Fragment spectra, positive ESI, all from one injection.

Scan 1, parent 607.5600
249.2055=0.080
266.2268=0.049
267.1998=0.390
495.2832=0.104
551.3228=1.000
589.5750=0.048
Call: The ion is C39H75O4+. A better scan would help confirm this. Retention time: 3617 s.

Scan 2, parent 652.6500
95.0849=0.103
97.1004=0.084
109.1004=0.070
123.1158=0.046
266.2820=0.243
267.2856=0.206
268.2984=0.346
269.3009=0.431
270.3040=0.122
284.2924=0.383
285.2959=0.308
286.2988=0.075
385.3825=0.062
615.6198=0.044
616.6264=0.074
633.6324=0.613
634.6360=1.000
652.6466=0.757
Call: Reads as inorganic or metal-containing ion. A better scan would help confirm this. Estimated probability 0.78. Retention time: 3525 s.

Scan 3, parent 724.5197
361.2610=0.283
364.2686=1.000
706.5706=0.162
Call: The ion is C41H75NO7P+. A better scan would help confirm this. Retention time: 3645 s.

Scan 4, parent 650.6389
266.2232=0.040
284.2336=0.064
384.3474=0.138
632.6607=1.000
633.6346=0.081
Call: Best ion formula, uncertain: C42H84NO3+. A better scan would help confirm this. Retention time: 3642 s.

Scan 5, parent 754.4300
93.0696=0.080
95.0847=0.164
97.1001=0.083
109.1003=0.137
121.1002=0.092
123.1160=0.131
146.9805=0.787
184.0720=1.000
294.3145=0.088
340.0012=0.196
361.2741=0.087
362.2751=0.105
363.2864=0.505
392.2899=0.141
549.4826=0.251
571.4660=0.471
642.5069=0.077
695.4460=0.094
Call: Small ions: 123.1160 C9H15+, 121.1002 C9H13+, 109.1003 C8H13+, 97.1001 C7H13+, 95.0847 C7H11+, 93.0696 C7H9+. Formula: undetermined. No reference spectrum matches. Retention time: 3717 s.

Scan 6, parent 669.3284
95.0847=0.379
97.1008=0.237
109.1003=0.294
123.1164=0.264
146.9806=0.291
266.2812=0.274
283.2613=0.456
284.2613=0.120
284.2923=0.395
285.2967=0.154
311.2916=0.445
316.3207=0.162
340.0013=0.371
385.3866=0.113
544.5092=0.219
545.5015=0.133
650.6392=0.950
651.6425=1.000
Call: Small ions: 123.1164 C9H15+, 109.1003 C8H13+, 97.1008 C7H13+, 95.0847 C7H11+. Formula: undetermined. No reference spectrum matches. Retention time: 3709 s.

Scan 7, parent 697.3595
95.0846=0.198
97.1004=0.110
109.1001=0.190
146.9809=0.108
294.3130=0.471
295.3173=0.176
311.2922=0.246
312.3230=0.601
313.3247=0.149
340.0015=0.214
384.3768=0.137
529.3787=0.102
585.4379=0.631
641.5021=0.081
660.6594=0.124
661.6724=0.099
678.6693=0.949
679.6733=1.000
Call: Small ions: 109.1001 C8H13+, 97.1004 C7H13+, 95.0846 C7H11+. Formula: undetermined. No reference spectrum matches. Retention time: 3693 s.

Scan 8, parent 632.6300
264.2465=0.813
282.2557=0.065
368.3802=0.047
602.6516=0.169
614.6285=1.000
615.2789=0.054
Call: The ion is C42H82NO2+. A better scan would help confirm this. Retention time: 3637 s.

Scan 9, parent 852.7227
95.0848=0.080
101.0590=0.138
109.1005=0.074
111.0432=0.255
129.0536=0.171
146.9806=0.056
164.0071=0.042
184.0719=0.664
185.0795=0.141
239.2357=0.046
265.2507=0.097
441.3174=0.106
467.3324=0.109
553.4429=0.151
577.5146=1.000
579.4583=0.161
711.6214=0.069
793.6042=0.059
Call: Small ions: 129.0536 C6H9O3+, 111.0432 C6H7O2+, 109.1005 C8H13+, 101.0590 C5H9O2+, 95.0848 C7H11+. Formula: undetermined. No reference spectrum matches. Retention time: 3704 s.

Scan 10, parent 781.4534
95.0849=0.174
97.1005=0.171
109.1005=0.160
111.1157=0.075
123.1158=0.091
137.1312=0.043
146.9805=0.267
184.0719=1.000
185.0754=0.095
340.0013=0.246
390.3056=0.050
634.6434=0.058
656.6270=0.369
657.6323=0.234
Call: Small ions: 123.1158 C9H15+, 111.1157 C8H15+, 109.1005 C8H13+, 97.1005 C7H13+, 95.0849 C7H11+. Formula: undetermined. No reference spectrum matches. Retention time: 3606 s.

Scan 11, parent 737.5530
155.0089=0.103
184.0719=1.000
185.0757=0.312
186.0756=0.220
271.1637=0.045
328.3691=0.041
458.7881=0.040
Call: Likely the lipid SM 37:5;O2 (C42H77N2O6P, [M+H]+). Estimated probability 0.75. Retention time: 3611 s.
Annotated peaks: m/z 155.0089 C3H8O5P+; m/z 184.0719 C5H15NO4P+

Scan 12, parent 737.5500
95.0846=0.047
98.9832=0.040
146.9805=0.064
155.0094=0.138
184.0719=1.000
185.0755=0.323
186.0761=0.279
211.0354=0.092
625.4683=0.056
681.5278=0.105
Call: Likely the lipid SM 37:5;O2 (C42H77N2O6P, [M+H]+). Estimated probability 0.76. Retention time: 3780 s.
Annotated peaks: m/z 95.0846 C7H11+; m/z 98.9832 H4O4P+; m/z 155.0094 C3H8O5P+; m/z 184.0719 C5H15NO4P+; m/z 211.0354 C6H12O6P+; m/z 681.5278 C39H74N2O5P+ (C3H4O lost)

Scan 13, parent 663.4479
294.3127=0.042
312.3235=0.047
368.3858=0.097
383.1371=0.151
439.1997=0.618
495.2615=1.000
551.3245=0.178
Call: Likely Tris(2,4-di-tert-butylphenyl)phosphate, CC(C)(C)c1ccc(OP(=O)(Oc2ccc(C(C)(C)C)cc2C(C)(C)C)Oc2ccc(C(C)(C)C)cc2C(C)(C)C)c(C(C)(C)C)c1 or a close isomer (C42H63O4P, [M+H]+). Class: Organic phosphoric acids and derivatives. Estimated probability 0.82. Retention time: 3714 s.
Chance of each structure for C42H63O4P [M+H]+: Tris(2,4-di-tert-butylphenyl)phosphate, CC(C)(C)c1ccc(OP(=O)(Oc2ccc(C(C)(C)C)cc2C(C)(C)C)Oc2ccc(C(C)(C)C)cc2C(C)(C)C)c(C(C)(C)C)c1: 0.43; tris(3,5-ditert-butylphenyl) phosphate, CC(C)(C)c1cc(OP(=O)(Oc2cc(C(C)(C)C)cc(C(C)(C)C)c2)Oc2cc(C(C)(C)C)cc(C(C)(C)C)c2)cc(C(C)(C)C)c1: 0.03; something else: 0.54
Annotated peaks: m/z 383.1371 C22H24O4P+; m/z 439.1997 C26H32O4P+; m/z 495.2615 C30H40O4P+; m/z 551.3245 C34H48O4P+

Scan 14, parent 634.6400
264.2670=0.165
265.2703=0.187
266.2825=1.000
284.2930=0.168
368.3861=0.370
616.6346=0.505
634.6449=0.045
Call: Reads as inorganic or metal-containing ion. A better scan would help confirm this. Estimated probability 0.78. Retention time: 3646 s.

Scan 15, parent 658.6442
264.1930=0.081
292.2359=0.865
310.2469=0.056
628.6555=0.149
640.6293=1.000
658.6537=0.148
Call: Best ion formula, uncertain: C44H84NO2+. A better scan would help confirm this. Retention time: 3616 s.

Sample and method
Organism: Homo sapiens
Acquired on: LTQ Orbitrap Velos
Preparation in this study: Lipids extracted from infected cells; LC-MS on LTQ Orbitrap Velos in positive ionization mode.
Sample metadata: material: cells; method: lipidomics, positive ionization, LTQ Orbitrap Velos; time: 24 h post-infection; treatment: icSARS-CoV infection; dose: MOI 5; strain: 2B4
Dataset: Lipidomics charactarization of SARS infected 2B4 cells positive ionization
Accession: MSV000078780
